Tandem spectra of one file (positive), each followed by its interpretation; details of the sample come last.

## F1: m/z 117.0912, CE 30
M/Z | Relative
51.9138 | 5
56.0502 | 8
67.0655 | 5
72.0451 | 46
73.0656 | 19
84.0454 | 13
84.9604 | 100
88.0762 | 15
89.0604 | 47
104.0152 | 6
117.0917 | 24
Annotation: Best ion formula, uncertain: C6H13O2+. Possibly formed in the source. Some main peaks are unassigned, so the spectrum may be mixed. tR 9.0 min.

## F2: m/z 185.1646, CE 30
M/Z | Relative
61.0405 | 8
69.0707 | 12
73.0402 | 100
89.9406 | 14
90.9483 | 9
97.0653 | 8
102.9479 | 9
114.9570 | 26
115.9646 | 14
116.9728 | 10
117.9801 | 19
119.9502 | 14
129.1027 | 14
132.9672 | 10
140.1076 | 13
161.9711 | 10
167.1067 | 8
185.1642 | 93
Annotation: Best ion formula, uncertain: C10H21N2O+. Confidence 0.59. tR 8.2 min.
Peak assignments: m/z 69.0707 C5H9+; m/z 73.0402 C2H5N2O+; m/z 97.0653 C6H9O+; m/z 129.1027 C6H13N2O+; m/z 140.1076 C8H14NO+; m/z 185.1642 C10H21N2O+ precursor

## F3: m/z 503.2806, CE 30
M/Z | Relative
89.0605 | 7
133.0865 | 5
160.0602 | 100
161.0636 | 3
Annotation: By mass alone: 133.0865 C6H13O3+, 89.0605 C4H9O2+. No confident formula. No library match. tR 7.7 min.

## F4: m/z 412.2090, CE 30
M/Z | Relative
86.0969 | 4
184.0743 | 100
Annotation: Tentatively the lipid LPC 9:1;O (C17H34NO8P, [M+H]+). Confidence 0.94. tR 7.9 min.
Peak assignments: m/z 86.0969 C5H12N+; m/z 184.0743 C5H15NO4P+

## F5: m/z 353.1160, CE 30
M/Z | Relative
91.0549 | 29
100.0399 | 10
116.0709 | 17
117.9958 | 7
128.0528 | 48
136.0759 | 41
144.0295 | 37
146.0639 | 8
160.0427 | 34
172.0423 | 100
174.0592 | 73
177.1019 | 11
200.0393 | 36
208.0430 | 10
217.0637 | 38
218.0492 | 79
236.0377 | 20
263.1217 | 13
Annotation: C16H21N2O5S+; most likely C16H20N2O5S as [M+H]+. No structure assigned. Likely class: Carboxylic acids and derivatives. Confidence 0.96. tR 7.7 min.
Peak assignments: m/z 91.0549 C7H7+; m/z 100.0399 C4H6NO2+; m/z 116.0709 C5H10NO2+; m/z 117.9958 C3H4NO2S+; m/z 128.0528 C6H10NS+; m/z 136.0759 C8H10NO+; m/z 144.0295 C5H6NO4+; m/z 146.0639 C6H12NOS+; m/z 160.0427 C6H10NO2S+; m/z 174.0592 C7H12NO2S+; m/z 200.0393 C8H10NO3S+; m/z 208.0430 C10H10NO2S+; m/z 218.0492 C8H12NO4S+; m/z 236.0377 C11H10NO3S+; m/z 263.1217 C14H19N2OS+
Candidates for C16H20N2O5S [M+H]+, with the chance of each: Benzylpenicilloic acid, CC1(C)SC(C(NC(=O)Cc2ccccc2)C(=O)O)NC1C(=O)O, p=0.43; CC1(C)C(C(=O)O)N2C(=O)C(NC(=O)Cc3ccccc3)C2[SH]1O, p=0.10; CC(C)(S)C(NC=C(NC(=O)Cc1ccccc1)C(=O)O)C(=O)O, p=0.03; none of these, p=0.44

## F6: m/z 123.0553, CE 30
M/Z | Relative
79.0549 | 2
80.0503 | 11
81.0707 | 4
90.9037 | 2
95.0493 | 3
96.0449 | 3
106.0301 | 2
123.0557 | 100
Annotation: Likely Nicotinamide, NC(=O)c1cccnc1 or a close isomer (C6H6N2O, [M+H]+). Likely class: Pyridines and derivatives. Confidence 0.73. tR 8.6 min.
Peak assignments: m/z 80.0503 C5H6N+; m/z 96.0449 C5H6NO+; m/z 106.0301 C6H4NO+; m/z 123.0557 C6H7N2O+ precursor
Candidates for C6H6N2O [M+H]+, with the chance of each: Nicotinamide, NC(=O)c1cccnc1, p=0.44; Isonicotinamide, NC(=O)c1ccncc1, p=0.05; none of these, p=0.51

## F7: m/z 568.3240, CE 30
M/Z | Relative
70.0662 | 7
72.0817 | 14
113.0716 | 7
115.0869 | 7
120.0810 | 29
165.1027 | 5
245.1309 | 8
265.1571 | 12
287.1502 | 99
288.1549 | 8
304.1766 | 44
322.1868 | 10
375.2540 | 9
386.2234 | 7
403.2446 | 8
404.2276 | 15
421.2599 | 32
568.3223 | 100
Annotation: By mass alone: 120.0810 C8H10N+, 115.0869 C5H11N2O+, 113.0716 C5H9N2O+. No confident formula. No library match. tR 8.9 min.

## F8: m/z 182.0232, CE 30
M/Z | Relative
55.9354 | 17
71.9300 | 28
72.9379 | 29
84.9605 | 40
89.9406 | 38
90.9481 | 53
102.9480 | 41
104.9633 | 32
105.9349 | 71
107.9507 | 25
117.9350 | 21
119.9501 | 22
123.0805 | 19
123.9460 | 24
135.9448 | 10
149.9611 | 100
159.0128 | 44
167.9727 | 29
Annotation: Reads as inorganic or metal-containing ion. Confidence 0.80. tR 8.2 min.

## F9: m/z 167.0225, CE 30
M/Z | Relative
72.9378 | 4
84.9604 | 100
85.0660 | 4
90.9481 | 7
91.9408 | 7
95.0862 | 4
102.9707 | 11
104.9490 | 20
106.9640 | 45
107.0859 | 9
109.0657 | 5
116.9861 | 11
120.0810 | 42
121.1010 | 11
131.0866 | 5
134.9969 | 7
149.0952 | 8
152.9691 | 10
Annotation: Reads as inorganic or metal-containing ion. Confidence 0.80. tR 8.8 min.

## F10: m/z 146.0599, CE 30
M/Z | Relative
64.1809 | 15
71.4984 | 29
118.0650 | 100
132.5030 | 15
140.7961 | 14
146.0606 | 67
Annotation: Composition C9H8NO+; not identified further. This scan alone may not settle the call. Confidence 0.98. tR 8.3 min.
Peak assignments: m/z 118.0650 C8H8N+; m/z 146.0606 C9H8NO+ precursor

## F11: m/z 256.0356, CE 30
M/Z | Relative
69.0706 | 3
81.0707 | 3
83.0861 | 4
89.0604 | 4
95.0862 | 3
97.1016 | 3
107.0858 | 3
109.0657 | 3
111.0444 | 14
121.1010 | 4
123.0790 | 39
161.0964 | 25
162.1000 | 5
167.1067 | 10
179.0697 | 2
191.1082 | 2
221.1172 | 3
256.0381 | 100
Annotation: By mass alone: 111.0444 C6H7O2+, 107.0858 C8H11+. No confident formula. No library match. tR 7.5 min.

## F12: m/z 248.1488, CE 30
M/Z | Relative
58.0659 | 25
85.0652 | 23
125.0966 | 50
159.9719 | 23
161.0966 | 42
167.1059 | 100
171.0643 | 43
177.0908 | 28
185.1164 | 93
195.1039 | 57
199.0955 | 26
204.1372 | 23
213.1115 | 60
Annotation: Best ion formula, uncertain: C11H22NO5+. This scan alone may not settle the call. tR 7.7 min.

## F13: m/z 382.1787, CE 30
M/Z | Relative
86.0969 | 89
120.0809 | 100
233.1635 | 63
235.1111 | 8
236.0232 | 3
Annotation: Tentatively Phe-Ile-Cys, CCC(C)C(NC(=O)C(N)Cc1ccccc1)C(=O)NC(CS)C(=O)O or a related isomer (C18H27N3O4S, [M+H]+). Likely class: Polypeptides. Confidence 0.53. tR 8.1 min.
Peak assignments: m/z 86.0969 C5H12N+; m/z 120.0809 C8H10N+
Candidates for C18H27N3O4S [M+H]+, with the chance of each: Phe-Leu-Cys, CC(C)CC(NC(=O)C(N)Cc1ccccc1)C(=O)NC(CS)C(=O)O, p=0.13; Phe-Ile-Cys, CCC(C)C(NC(=O)C(N)Cc1ccccc1)C(=O)NC(CS)C(=O)O, p=0.10; none of these, p=0.77

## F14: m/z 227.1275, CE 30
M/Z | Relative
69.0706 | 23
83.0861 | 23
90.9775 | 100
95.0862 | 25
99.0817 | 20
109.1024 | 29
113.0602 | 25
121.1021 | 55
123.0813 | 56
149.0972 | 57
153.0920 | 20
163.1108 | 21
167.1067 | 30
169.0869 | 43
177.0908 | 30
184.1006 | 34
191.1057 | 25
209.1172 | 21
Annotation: C12H19O4+; most likely C12H18O4 as [M+H]+. No structure assigned. Confidence 0.78. tR 8.4 min.
Peak assignments: m/z 69.0706 C5H9+; m/z 83.0861 C6H11+; m/z 95.0862 C7H11+; m/z 99.0817 C6H11O+; m/z 109.1024 C8H13+; m/z 113.0602 C6H9O2+; m/z 121.1021 C9H13+; m/z 123.0813 C8H11O+; m/z 149.0972 C10H13O+; m/z 153.0920 C9H13O2+; m/z 167.1067 C10H15O2+; m/z 169.0869 C9H13O3+; m/z 177.0908 C11H13O2+; m/z 209.1172 C12H17O3+

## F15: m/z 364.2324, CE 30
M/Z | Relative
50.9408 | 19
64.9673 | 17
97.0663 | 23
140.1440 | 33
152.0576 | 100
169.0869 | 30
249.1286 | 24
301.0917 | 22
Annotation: By mass alone: 140.1440 C9H18N+. No confident formula. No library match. tR 8.0 min.

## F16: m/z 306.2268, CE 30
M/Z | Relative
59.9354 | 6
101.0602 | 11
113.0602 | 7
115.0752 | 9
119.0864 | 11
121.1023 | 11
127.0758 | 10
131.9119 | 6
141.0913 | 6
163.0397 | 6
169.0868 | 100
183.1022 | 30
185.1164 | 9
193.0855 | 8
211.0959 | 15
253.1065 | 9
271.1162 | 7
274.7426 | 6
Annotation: By mass alone: 119.0864 C9H11+, 101.0602 C5H9O2+. Candidate ion formulas, none certain: C15H32NO5+ (score 0.14, explains 27%). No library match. tR 8.3 min.

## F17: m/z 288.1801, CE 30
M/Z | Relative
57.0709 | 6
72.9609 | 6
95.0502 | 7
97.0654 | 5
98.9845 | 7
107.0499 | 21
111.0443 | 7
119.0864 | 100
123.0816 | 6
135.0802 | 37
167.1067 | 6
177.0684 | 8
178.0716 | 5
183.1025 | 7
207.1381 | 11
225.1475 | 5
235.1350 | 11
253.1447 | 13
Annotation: C14H26NO5+; most likely C14H22O5 as [M+NH4]+. No structure assigned. Confidence 0.81. tR 8.7 min.
Peak assignments: m/z 57.0709 C4H9+; m/z 95.0502 C6H7O+; m/z 97.0654 C6H9O+; m/z 107.0499 C7H7O+; m/z 111.0443 C6H7O2+; m/z 119.0864 C9H11+; m/z 123.0816 C8H11O+; m/z 135.0802 C9H11O+; m/z 167.1067 C10H15O2+; m/z 178.0716 C6H12NO5+; m/z 183.1025 C10H15O3+; m/z 207.1381 C13H19O2+; m/z 253.1447 C14H21O4+

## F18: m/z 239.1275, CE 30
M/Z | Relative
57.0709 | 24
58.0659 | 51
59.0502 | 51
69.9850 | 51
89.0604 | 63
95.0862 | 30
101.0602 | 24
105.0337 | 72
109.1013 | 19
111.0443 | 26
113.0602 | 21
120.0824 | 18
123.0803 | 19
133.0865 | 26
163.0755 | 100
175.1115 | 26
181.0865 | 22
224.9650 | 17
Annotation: Losses from the precursor: CH2O2 + H2O to 175.1115. By mass alone: 133.0865 C6H13O3+, 113.0602 C6H9O2+, 111.0443 C6H7O2+, 109.1013 C8H13+, 101.0602 C5H9O2+, 95.0862 C7H11+, 89.0604 C4H9O2+, 58.0659 C3H8N+. No confident formula. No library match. tR 7.9 min.

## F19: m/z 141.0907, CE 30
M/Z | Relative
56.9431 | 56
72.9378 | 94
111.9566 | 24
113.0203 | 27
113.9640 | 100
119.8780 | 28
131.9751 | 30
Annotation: Best ion formula, uncertain: C8H13O2+. Some main peaks are unassigned, so the spectrum may be mixed. tR 7.8 min.

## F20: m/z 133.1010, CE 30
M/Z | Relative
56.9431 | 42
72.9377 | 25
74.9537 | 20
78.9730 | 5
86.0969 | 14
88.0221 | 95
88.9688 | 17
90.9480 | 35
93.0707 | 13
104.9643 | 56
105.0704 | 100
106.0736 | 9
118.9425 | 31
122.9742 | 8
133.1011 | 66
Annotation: Losses from the precursor: C2H4 to 105.0704. By mass alone: 105.0704 C8H9+, 93.0707 C7H9+. No confident formula. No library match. tR 7.5 min.

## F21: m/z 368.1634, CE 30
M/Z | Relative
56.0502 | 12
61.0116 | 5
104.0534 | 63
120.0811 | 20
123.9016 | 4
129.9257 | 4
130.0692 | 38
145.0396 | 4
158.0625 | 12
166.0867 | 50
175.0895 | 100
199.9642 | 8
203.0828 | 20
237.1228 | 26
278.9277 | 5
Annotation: Composition C17H26N3O4S+; not identified further. Likely class: Polypeptides. Confidence 1.00. tR 8.1 min.
Peak assignments: m/z 56.0502 C3H6N+; m/z 61.0116 C2H5S+; m/z 104.0534 C4H10NS+; m/z 120.0811 C8H10N+; m/z 130.0692 C6H12NS+; m/z 145.0396 C8H5N2O+; m/z 166.0867 C9H12NO2+; m/z 203.0828 C11H11N2O2+

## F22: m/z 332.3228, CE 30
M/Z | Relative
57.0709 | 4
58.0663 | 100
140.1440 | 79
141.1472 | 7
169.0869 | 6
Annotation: No confident formula. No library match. The spectrum may be mixed. tR 8.5 min.

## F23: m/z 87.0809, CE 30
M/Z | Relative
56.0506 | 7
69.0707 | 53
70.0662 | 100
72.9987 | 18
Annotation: Losses from the precursor: H2O to 69.0707. By mass alone: 69.0707 C5H9+. No confident formula. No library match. tR 7.6 min.

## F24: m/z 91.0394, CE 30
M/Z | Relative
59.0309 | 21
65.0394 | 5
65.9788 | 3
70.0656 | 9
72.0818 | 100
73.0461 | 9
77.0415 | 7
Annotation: No confident formula. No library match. tR 7.5 min.

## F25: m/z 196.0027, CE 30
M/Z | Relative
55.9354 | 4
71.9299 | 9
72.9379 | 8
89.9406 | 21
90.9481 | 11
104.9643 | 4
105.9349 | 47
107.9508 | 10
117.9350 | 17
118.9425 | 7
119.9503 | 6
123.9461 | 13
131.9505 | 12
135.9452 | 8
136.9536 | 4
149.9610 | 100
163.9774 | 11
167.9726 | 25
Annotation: Reads as inorganic or metal-containing ion. Confidence 0.80. tR 8.1 min.

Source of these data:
Source: Homo sapiens
MS platform: Agilent 6545 QTOF
Preparation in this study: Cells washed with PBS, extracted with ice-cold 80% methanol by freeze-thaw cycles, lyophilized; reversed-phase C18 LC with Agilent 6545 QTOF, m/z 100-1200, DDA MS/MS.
Strain: MDA-MB-231
Extract: 80% methanol
Material: breast cancer cells
Genotype: KDM2B knockdown (shKDM2B)
Sample: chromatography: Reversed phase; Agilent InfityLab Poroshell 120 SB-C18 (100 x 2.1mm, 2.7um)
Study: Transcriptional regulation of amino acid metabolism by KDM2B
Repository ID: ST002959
